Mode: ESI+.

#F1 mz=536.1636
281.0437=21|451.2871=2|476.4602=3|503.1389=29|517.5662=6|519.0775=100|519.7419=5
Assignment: Reads as siloxane background ion. This scan alone may not settle the call. RT = 4759 s

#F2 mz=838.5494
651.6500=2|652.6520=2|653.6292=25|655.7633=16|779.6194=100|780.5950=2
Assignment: Best ion formula, uncertain: C46H79NO10P+. The selected precursor is its M+2 isotope peak. RT = 3645 s

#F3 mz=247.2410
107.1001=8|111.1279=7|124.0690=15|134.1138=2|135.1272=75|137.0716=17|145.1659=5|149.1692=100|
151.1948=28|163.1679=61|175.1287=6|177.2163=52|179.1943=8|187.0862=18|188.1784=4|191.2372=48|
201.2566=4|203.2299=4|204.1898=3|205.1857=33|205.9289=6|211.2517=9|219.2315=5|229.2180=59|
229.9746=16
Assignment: Ion formula C18H31+; adduct and structure open. This scan alone may not settle the call. Much of the strong signal is not assigned to this ion. RT = 4625 s

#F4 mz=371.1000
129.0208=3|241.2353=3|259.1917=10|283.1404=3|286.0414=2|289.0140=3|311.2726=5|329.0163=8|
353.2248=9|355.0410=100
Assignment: Reads as siloxane background ion. This scan alone may not settle the call. RT = 5227 s

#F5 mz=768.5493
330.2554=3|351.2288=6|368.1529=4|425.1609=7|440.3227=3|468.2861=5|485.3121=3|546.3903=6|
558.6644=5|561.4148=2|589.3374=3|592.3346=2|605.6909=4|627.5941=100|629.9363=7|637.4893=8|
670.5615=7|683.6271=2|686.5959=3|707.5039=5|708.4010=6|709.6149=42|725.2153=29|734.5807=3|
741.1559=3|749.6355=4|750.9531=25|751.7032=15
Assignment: Best ion formula, uncertain: C43H79NO8P+. RT = 5208 s

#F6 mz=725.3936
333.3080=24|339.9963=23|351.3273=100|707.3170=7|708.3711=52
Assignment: Formula: undetermined. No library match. RT = 3730 s

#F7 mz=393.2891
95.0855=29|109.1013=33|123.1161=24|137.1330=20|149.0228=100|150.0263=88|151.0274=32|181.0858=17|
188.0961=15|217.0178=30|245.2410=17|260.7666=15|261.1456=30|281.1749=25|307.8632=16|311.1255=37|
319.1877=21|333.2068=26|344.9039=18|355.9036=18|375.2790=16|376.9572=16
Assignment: Losses from the precursor: H2O to 375.2790. Small ions: 123.1161 C9H15+, 109.1013 C8H13+, 95.0855 C7H11+. Formula: undetermined. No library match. RT = 5327 s

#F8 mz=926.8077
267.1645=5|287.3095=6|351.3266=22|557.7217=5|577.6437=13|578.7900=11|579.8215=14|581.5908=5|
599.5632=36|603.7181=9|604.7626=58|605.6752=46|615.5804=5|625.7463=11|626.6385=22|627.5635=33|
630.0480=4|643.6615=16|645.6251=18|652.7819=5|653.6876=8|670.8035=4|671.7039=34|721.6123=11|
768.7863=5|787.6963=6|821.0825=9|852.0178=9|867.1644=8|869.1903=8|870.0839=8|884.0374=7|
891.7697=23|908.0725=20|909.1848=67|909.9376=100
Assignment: Best ion formula, uncertain: C59H106NO6+. The selected precursor is its M+2 isotope peak. RT = 4243 s

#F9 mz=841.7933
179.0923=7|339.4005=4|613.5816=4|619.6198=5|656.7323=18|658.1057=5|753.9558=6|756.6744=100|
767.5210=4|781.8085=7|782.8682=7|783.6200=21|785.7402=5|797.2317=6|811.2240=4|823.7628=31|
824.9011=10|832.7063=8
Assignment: Best ion formula, uncertain: C54H106NaO4+. Another ion of the same compound would help confirm this. RT = 4492 s

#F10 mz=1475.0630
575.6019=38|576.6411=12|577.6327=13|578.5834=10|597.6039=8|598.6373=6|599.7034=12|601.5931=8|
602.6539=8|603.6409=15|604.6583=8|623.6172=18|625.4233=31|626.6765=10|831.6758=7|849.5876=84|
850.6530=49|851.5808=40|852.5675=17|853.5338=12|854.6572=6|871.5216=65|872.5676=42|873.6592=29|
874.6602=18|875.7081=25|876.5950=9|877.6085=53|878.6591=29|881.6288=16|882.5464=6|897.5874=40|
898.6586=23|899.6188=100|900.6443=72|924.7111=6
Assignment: Best ion formula, uncertain: C81H154NO17P2+. Much of the strong signal is not assigned to this ion. RT = 3996 s

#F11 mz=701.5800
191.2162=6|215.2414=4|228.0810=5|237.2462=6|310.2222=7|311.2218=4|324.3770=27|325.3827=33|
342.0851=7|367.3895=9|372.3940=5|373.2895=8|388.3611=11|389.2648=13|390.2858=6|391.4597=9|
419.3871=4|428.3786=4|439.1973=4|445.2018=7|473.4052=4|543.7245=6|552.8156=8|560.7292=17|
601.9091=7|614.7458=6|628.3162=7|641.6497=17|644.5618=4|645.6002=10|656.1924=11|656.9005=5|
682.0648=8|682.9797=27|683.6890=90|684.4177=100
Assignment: Best ion formula, uncertain: C43H77N2O5+. Another ion of the same compound would help confirm this. Much of the strong signal is not assigned to this ion. RT = 3532 s

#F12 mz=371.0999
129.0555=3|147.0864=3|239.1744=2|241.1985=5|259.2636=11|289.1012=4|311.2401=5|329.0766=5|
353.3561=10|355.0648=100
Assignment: Reads as siloxane background ion. This scan alone may not settle the call. RT = 5093 s

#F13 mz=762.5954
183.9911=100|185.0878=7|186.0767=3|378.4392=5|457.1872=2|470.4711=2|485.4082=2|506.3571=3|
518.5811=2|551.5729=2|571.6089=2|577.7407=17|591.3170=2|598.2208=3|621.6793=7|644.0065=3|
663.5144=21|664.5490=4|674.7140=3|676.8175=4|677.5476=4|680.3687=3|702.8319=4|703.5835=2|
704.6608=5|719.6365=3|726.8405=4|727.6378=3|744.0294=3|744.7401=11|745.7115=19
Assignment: Best ion formula, uncertain: C42H85NO8P+. This scan alone may not settle the call. RT = 5311 s.
Assigned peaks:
  183.9911 = C7H5O4P+•

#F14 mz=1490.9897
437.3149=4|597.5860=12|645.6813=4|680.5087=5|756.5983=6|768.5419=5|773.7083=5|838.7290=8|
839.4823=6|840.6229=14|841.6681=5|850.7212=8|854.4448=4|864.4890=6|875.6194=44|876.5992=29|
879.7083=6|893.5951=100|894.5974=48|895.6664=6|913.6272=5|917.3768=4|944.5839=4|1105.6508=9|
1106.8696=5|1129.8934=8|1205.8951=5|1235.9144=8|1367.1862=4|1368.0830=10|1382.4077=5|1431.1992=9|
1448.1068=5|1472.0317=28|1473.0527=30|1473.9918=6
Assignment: Best ion formula, uncertain: C83H144NO17P2+. The selected precursor is its M+2 isotope peak. RT = 3845 s

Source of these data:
Organism or sample type: Mus musculus
Mass spectrometer: LTQ Orbitrap Velos
Run details: time: 6 days; method: LC-MS/MS lipidomics, positive mode, C18 150 mm; extract: MPLEx chloroform/methanol, lipid phase; treatment: mock (PBS); material: brain cortex; strain: C57BL/6J
Title: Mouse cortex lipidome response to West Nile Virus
